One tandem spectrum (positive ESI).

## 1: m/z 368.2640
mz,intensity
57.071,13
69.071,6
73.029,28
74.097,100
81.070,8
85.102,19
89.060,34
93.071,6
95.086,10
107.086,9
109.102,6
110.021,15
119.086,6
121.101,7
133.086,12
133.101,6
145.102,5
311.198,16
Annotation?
Ion formula probably C17H38NO7+. This spectrum alone may not be enough to confirm it. RT 418 s.
Assigned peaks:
- 119.086: C9H11+
- 109.102: C8H13+
- 107.086: C8H11+
- 95.086: C7H11+
- 93.071: C7H9+
- 89.060: C4H9O2+
- 85.102: C6H13+
- 81.070: C6H9+
- 73.029: C3H5O2+
- 69.071: C5H9+
- 57.071: C4H9+

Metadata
Source given for the study: environmental samples
Acquired on: Q Exactive HF
Preparation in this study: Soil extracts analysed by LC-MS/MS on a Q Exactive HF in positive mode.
Material: forest soil
Setting: forest
Method: positive mode LC-MS/MS, Q Exactive HF
Study: Tuebingen Forest Soil Meta-Metabolome
Keywords: Soil, Meta-Metabolome
